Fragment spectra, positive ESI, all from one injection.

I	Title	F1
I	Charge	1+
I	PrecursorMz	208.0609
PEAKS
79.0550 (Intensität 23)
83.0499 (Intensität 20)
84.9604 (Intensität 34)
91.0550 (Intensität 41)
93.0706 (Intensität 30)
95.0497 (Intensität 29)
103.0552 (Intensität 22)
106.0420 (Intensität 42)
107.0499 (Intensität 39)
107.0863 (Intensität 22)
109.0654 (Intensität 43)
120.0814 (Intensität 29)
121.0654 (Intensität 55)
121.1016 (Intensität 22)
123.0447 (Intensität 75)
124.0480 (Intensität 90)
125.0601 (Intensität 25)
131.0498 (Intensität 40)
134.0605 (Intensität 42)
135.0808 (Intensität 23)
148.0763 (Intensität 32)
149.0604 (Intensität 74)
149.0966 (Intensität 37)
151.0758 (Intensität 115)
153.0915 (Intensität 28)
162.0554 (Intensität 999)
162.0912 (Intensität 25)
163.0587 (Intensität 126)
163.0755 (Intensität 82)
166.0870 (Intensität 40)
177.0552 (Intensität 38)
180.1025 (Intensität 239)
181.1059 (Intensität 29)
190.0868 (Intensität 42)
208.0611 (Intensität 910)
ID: Likely formula C10H9NO4 ([M+H]+, ion C10H10NO4+). Retention time: 6.7 min.
Fragment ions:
  91.0550: C7H7+
  109.0654: C7H9O+ (loss of C3HNO3)
  121.0654: C8H9O+ (loss of C2HNO3)
  123.0447: C7H7O2+ (loss of C3H3NO2)
  131.0498: C9H7O+ (loss of CH3NO3)
  134.0605: C8H8NO+ (loss of C2H2O3)
  149.0604: C9H9O2+ (loss of CHNO2)
  162.0554: C9H8NO2+ (loss of CH2O2)
  208.0611: C10H10NO4+ precursor

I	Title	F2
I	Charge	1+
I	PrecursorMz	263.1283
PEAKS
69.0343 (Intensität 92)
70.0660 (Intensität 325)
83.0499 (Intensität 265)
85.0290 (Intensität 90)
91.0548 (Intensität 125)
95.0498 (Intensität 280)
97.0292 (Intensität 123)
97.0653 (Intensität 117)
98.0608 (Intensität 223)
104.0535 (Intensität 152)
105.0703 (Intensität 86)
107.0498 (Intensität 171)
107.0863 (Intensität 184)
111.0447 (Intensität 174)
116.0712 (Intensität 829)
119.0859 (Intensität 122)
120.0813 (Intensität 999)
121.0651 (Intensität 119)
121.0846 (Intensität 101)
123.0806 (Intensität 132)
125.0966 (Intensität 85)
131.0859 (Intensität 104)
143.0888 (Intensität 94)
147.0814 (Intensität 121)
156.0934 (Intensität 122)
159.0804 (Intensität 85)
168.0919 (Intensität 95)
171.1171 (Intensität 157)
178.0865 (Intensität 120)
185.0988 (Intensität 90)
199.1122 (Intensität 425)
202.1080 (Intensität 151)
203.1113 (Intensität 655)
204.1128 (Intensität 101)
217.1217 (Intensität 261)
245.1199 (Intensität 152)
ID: Mass differences fit CH2O2 + H2O to 199.1122, C5H8O4 to 131.0859. Fragments with one fitting formula: 131.0859 C10H11+, 125.0966 C8H13O+, 121.0651 C8H9O+, 120.0813 C8H10N+, 119.0859 C9H11+, 116.0712 C5H10NO2+, 111.0447 C6H7O2+, 107.0863 C8H11+, 107.0498 C7H7O+, 105.0703 C8H9+, 98.0608 C5H8NO+, 97.0653 C6H9O+, 97.0292 C5H5O2+, 95.0498 C6H7O+, 91.0548 C7H7+, 85.0290 C4H5O2+, 83.0499 C5H7O+, 70.0660 C4H8N+, 69.0343 C4H5O+. Retention time: 6.7 min.

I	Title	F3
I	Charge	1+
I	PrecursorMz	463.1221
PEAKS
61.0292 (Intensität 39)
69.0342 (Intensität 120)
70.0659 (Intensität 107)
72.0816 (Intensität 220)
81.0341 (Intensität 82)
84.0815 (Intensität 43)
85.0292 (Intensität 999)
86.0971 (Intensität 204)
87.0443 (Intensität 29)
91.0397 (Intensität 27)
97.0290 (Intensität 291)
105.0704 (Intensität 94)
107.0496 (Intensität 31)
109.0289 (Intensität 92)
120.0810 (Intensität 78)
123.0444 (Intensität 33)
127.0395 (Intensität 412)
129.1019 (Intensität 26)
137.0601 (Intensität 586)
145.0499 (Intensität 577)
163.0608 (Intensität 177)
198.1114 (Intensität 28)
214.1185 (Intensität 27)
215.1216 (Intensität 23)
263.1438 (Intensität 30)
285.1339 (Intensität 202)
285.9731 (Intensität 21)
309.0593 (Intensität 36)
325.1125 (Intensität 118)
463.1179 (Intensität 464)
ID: Fragments with one fitting formula: 163.0608 C6H11O5+, 127.0395 C6H7O3+, 120.0810 C8H10N+, 109.0289 C6H5O2+, 105.0704 C8H9+, 97.0290 C5H5O2+, 86.0971 C5H12N+, 85.0292 C4H5O2+, 81.0341 C5H5O+, 72.0816 C4H10N+, 70.0659 C4H8N+, 69.0342 C4H5O+. Retention time: 6.8 min.

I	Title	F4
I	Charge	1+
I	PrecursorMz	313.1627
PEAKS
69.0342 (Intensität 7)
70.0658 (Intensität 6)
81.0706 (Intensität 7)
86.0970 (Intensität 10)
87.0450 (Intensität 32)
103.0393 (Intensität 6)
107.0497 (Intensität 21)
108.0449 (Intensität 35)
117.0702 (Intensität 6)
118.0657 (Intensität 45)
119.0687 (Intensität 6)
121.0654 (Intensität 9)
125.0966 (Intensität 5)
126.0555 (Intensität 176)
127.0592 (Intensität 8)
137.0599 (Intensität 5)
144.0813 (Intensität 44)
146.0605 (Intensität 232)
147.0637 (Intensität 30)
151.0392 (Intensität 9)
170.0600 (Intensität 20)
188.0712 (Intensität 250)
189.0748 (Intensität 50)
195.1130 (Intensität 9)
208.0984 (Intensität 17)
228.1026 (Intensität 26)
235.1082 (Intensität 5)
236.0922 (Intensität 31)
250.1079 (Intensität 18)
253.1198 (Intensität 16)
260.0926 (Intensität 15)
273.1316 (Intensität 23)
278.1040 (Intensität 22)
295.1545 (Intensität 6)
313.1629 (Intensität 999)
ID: Fragments with one fitting formula: 146.0605 C9H8NO+, 144.0813 C10H10N+, 126.0555 C6H8NO2+, 118.0657 C8H8N+, 108.0449 C6H6NO+, 107.0497 C7H7O+, 87.0450 C4H7O2+. Retention time: 6.7 min.

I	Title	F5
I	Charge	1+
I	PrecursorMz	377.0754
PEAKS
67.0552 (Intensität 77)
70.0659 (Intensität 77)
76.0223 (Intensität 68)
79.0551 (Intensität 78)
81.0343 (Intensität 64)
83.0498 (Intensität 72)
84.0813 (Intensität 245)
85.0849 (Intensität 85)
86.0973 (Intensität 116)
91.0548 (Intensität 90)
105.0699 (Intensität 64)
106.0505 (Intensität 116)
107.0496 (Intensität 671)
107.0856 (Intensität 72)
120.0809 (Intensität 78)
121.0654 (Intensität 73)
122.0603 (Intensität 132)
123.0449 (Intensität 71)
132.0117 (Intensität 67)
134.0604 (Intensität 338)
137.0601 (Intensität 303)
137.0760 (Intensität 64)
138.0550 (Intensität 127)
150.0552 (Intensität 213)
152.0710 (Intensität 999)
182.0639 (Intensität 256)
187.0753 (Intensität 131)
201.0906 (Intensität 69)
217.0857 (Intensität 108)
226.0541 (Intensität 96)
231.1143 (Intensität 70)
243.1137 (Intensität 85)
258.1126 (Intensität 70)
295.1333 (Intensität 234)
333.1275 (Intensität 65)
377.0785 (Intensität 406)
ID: Best ion formula, uncertain: C15H18KN2O7+. Another ion of the same compound would help confirm this. Retention time: 6.7 min.
Fragment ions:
  67.0552: C5H7+
  70.0659: C4H8N+
  79.0551: C6H7+
  81.0343: C5H5O+
  83.0498: C5H7O+
  84.0813: C5H10N+
  86.0973: C5H12N+
  91.0548: C7H7+
  105.0699: C8H9+
  106.0505: C3H8NO3+
  107.0496: C7H7O+
  107.0856: C8H11+
  120.0809: C8H10N+
  121.0654: C8H9O+
  122.0603: C7H8NO+
  123.0449: C7H7O2+
  134.0604: C8H8NO+
  137.0601: C8H9O2+
  138.0550: C7H8NO2+
  150.0552: C8H8NO2+
  152.0710: C8H10NO2+
  231.1143: C13H15N2O2+
  243.1137: C14H15N2O2+
  377.0785: C15H18KN2O7+ precursor

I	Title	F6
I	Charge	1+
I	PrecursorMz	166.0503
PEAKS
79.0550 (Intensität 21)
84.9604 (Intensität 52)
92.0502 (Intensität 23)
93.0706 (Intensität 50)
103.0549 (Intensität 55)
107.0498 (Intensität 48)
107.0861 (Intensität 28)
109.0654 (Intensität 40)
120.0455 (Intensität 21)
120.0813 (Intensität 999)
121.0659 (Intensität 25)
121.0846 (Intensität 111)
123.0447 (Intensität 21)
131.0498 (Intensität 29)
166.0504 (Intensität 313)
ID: Best ion formula, uncertain: C8H8NO3+. Some main peaks are unassigned, so the spectrum may be mixed. Retention time: 6.7 min.

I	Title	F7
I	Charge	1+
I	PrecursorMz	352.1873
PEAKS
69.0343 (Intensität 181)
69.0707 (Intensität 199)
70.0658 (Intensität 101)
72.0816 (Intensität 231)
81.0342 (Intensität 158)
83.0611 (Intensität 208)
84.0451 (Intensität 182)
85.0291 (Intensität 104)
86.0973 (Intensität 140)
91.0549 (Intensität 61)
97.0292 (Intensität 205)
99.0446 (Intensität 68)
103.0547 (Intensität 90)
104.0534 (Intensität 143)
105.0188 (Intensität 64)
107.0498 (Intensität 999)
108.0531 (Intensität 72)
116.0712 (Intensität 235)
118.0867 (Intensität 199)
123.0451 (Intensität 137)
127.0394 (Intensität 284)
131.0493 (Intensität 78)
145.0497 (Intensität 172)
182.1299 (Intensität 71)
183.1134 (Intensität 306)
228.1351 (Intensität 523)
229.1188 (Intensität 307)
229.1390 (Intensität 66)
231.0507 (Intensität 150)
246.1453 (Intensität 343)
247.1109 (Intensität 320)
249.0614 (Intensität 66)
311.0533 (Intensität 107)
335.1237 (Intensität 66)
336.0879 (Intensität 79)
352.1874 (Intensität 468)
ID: Likely formula C17H25N3O5 ([M+H]+, ion C17H26N3O5+). Retention time: 6.7 min.
Fragment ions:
  69.0343: C4H5O+
  69.0707: C5H9+
  70.0658: C4H8N+
  72.0816: C4H10N+
  81.0342: C5H5O+
  83.0611: C4H7N2+
  84.0451: C4H6NO+
  85.0291: C4H5O2+
  86.0973: C5H12N+
  91.0549: C7H7+
  97.0292: C5H5O2+
  99.0446: C5H7O2+
  103.0547: C8H7+
  105.0188: C3H5O4+
  107.0498: C7H7O+
  116.0712: C5H10NO2+
  118.0867: C5H12NO2+
  123.0451: C7H7O2+
  127.0394: C6H7O3+
  131.0493: C9H7O+
  145.0497: C6H9O4+
  182.1299: C9H16N3O+
  183.1134: C9H15N2O2+
  228.1351: C10H18N3O3+
  229.1188: C10H17N2O4+
  246.1453: C10H20N3O4+
  247.1109: C16H13N3+•
  352.1874: C17H26N3O5+ precursor

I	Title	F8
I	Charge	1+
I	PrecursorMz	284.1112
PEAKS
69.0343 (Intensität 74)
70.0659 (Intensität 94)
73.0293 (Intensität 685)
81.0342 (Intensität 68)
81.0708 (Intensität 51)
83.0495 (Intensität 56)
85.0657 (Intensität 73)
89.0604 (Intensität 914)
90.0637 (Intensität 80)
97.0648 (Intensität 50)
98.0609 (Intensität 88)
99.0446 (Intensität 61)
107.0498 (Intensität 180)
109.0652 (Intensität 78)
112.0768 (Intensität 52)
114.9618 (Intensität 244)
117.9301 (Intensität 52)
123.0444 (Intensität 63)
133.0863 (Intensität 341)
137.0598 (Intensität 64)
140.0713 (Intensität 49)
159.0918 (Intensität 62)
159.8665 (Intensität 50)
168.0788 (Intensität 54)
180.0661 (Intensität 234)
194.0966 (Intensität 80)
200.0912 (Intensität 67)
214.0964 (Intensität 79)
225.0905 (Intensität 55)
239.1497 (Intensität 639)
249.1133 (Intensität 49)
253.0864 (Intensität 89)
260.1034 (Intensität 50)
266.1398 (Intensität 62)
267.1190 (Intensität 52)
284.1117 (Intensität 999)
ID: Fragments with one fitting formula: 140.0713 C7H10NO2+, 133.0863 C6H13O3+, 112.0768 C6H10NO+, 109.0652 C7H9O+, 107.0498 C7H7O+, 99.0446 C5H7O2+, 98.0609 C5H8NO+, 97.0648 C6H9O+, 89.0604 C4H9O2+, 85.0657 C5H9O+, 83.0495 C5H7O+, 81.0708 C6H9+, 81.0342 C5H5O+, 73.0293 C3H5O2+, 70.0659 C4H8N+, 69.0343 C4H5O+. Retention time: 6.8 min.

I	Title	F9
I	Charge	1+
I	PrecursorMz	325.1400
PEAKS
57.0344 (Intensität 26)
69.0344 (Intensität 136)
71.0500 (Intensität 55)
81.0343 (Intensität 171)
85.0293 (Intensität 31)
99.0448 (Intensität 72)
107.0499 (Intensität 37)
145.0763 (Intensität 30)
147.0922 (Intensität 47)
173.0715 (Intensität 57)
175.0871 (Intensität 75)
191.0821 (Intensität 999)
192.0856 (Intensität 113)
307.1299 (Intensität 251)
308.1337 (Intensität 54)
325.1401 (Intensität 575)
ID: Tentatively Quinoxalinedione + 2Methyl +, Cc1cc2[nH]c(=O)c(=O)n(CC(O)C(O)C(O)CO)c2cc1C (C15H20N2O6, [M+H]+). Class: Diazanaphthalenes. Retention time: 6.7 min.
Chance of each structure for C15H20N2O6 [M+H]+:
  0.55 Quinoxalinedione + 2Methyl +, Cc1cc2[nH]c(=O)c(=O)n(CC(O)C(O)C(O)CO)c2cc1C
  0.45 not listed
Fragment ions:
  69.0344: C4H5O+
  71.0500: C4H7O+
  81.0343: C5H5O+
  99.0448: C5H7O2+
  147.0922: C9H11N2+
  173.0715: C10H9N2O+
  175.0871: C10H11N2O+
  191.0821: C10H11N2O2+
  307.1299: C15H19N2O5+ (loss of H2O)
  325.1401: C15H21N2O6+ precursor

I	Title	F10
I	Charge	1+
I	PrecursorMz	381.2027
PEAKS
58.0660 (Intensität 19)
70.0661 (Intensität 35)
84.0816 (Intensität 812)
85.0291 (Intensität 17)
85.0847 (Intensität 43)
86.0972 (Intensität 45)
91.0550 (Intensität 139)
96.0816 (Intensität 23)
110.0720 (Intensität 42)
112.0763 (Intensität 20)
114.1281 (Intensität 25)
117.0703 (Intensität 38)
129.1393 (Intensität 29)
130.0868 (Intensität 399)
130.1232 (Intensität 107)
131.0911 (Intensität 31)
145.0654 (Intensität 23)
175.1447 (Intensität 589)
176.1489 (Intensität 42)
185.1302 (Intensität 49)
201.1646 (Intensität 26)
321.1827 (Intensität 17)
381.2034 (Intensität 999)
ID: Formula candidates: C19H29N2O6+, score 0.56. The first would be C19H28N2O6 as [M+H]+. If C19H29N2O6+: main product ions: 185.1302 C9H17N2O2+, 175.1447 C8H19N2O2+, 130.1232 C7H16NO+, 130.0868 C6H12NO2+, 117.0703 C9H9+, 91.0550 C7H7+, 86.0972 C5H12N+, 84.0816 C5H10N+, 70.0661 C4H8N+. Retention time: 6.7 min.

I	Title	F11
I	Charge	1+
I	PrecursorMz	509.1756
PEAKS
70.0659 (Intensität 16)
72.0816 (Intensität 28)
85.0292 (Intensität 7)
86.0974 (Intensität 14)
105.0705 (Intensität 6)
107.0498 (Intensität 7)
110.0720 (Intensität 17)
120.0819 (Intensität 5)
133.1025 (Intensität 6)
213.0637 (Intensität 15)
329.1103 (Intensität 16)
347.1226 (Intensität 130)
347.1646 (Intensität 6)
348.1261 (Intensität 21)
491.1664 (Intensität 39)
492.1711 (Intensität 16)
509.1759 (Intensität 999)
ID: Best ion formula, uncertain: C21H30N2NaO11+. Retention time: 6.7 min.
Fragment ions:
  70.0659: C4H8N+
  72.0816: C4H10N+
  85.0292: C4H5O2+
  86.0974: C5H12N+
  105.0705: C8H9+
  107.0498: C7H7O+
  120.0819: C8H10N+
  133.1025: C10H13+
  213.0637: C10H10N2NaO2+
  329.1103: C11H21O11+
  347.1226: C15H20N2NaO6+
  491.1664: C21H28N2NaO10+ (loss of H2O)
  509.1759: C21H30N2NaO11+ precursor

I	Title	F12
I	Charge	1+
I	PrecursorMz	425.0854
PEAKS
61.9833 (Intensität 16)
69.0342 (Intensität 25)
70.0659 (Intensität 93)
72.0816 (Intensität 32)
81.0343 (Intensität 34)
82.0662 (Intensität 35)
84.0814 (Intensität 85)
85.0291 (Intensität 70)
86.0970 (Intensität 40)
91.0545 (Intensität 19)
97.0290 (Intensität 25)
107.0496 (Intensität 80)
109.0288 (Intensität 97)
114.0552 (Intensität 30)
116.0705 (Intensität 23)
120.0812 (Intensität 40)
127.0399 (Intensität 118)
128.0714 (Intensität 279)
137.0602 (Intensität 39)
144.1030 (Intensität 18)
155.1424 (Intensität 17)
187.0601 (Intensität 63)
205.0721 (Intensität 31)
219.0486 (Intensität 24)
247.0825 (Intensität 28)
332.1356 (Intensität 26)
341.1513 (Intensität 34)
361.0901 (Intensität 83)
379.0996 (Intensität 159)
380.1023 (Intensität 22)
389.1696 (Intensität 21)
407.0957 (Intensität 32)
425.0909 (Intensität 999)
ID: Fragments with one fitting formula: 144.1030 C7H14NO2+, 128.0714 C6H10NO2+, 127.0399 C6H7O3+, 120.0812 C8H10N+, 114.0552 C5H8NO2+, 109.0288 C6H5O2+, 107.0496 C7H7O+, 97.0290 C5H5O2+, 91.0545 C7H7+, 86.0970 C5H12N+, 85.0291 C4H5O2+, 84.0814 C5H10N+, 81.0343 C5H5O+, 72.0816 C4H10N+, 70.0659 C4H8N+, 69.0342 C4H5O+. Retention time: 6.7 min.

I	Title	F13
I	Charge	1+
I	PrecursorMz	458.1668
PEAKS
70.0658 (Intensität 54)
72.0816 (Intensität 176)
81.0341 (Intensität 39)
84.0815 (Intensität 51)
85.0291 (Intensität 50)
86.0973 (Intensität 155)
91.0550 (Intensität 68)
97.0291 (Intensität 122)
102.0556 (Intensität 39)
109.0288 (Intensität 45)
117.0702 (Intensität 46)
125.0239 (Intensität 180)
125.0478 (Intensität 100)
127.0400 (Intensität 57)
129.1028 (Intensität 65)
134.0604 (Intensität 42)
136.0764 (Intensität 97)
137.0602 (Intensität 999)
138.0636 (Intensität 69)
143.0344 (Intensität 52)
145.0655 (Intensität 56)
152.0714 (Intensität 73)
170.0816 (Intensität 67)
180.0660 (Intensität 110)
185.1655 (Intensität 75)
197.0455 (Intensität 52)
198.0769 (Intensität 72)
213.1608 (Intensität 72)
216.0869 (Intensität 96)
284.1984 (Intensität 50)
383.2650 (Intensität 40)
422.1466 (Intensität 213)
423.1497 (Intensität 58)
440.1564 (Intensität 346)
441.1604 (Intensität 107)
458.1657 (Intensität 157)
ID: Likely formula C20H27NO11 ([M+H]+, ion C20H28NO11+). Retention time: 6.7 min.
Fragment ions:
  70.0658: C4H8N+
  72.0816: C4H10N+
  84.0815: C5H10N+
  85.0291: C4H5O2+
  86.0973: C5H12N+
  91.0550: C7H7+
  97.0291: C5H5O2+
  109.0288: C6H5O2+
  117.0702: C9H9+
  125.0239: C6H5O3+
  125.0478: C6H7NO2+•
  127.0400: C6H7O3+
  134.0604: C8H8NO+
  136.0764: C8H10NO+
  137.0602: C8H9O2+
  143.0344: C6H7O4+
  145.0655: C10H9O+
  152.0714: C8H10NO2+
  170.0816: C8H12NO3+
  180.0660: C9H10NO3+
  197.0455: C9H9O5+
  198.0769: C9H12NO4+
  216.0869: C9H14NO5+
  422.1466: C20H24NO9+ (loss of 2 H2O)
  440.1564: C20H26NO10+ (loss of H2O)
  458.1657: C20H28NO11+ precursor

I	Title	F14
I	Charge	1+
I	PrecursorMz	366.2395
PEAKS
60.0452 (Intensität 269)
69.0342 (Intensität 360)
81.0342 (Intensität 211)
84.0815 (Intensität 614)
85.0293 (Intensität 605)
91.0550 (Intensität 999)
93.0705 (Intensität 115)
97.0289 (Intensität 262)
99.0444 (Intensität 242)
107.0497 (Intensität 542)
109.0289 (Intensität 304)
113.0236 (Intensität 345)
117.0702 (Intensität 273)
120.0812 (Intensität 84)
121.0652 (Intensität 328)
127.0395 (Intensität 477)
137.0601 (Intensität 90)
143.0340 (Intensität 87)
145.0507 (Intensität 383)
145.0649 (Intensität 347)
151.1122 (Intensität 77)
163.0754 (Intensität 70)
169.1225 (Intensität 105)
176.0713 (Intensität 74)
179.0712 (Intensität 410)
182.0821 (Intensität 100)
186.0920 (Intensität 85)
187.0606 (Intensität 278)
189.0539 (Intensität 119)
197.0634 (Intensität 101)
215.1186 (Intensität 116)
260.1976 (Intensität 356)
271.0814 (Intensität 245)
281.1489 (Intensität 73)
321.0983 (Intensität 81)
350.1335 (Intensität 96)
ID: Formula candidates: C19H32N3O4+, score 0.59. The first would be C19H31N3O4 as [M+H]+. If C19H32N3O4+: fragments: 260.1976 C12H26N3O3+, 186.0920 C12H12NO+, 182.0821 C9H12NO3+, 179.0712 C10H11O3+, 176.0713 C10H10NO2+, 169.1225 C10H17O2+, 163.0754 C10H11O2+, 151.1122 C10H15O+, 145.0649 C10H9O+, 145.0507 C6H9O4+, 143.0340 C6H7O4+, 137.0601 C8H9O2+, 127.0395 C6H7O3+, 121.0652 C8H9O+, 120.0812 C8H10N+, 117.0702 C9H9+, 113.0236 C5H5O3+, 109.0289 C6H5O2+, 107.0497 C7H7O+, 99.0444 C5H7O2+, 97.0289 C5H5O2+, 93.0705 C7H9+, 91.0550 C7H7+, 85.0293 C4H5O2+, 84.0815 C5H10N+, 81.0342 C5H5O+, 69.0342 C4H5O+, 60.0452 C2H6NO+. Retention time: 6.7 min.

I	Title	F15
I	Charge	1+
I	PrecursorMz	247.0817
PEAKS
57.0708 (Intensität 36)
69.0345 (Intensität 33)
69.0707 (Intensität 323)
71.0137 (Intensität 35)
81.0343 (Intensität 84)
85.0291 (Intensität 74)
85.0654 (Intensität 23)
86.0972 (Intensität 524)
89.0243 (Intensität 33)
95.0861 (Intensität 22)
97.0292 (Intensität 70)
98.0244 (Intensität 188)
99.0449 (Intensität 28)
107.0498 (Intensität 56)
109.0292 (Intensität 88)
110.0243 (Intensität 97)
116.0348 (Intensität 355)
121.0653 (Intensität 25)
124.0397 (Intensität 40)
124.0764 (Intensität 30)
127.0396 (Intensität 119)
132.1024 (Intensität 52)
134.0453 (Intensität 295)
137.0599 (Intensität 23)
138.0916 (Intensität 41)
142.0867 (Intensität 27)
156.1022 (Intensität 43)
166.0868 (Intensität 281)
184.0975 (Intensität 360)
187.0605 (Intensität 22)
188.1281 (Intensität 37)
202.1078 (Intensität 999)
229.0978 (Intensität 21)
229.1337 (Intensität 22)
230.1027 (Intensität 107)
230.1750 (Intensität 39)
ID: Fragments with one fitting formula: 127.0396 C6H7O3+, 116.0348 C4H6NO3+, 110.0243 C5H4NO2+, 109.0292 C6H5O2+, 107.0498 C7H7O+, 98.0244 C4H4NO2+, 97.0292 C5H5O2+, 85.0291 C4H5O2+, 81.0343 C5H5O+, 69.0707 C5H9+. Retention time: 6.8 min.

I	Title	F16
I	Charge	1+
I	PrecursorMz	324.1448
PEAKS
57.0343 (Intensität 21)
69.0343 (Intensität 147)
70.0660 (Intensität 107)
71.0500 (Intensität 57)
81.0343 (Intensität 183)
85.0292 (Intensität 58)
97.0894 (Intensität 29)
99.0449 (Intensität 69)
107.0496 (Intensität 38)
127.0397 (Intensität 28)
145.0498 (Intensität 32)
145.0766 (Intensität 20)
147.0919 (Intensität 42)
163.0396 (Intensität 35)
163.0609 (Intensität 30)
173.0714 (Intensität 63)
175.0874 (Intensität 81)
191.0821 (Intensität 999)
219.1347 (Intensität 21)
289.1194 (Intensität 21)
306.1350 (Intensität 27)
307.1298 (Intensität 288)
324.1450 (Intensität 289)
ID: Fragments with one fitting formula: 99.0449 C5H7O2+, 85.0292 C4H5O2+, 81.0343 C5H5O+, 71.0500 C4H7O+, 70.0660 C4H8N+, 69.0343 C4H5O+. Retention time: 6.7 min.

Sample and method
Species: Cyrtopodium glutiniferum
Instrument: Q Exactive Plus
Preparation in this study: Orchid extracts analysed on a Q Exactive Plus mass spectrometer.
Dataset: Cyrtopodium glutiniferum Atlantic Forest
Accession: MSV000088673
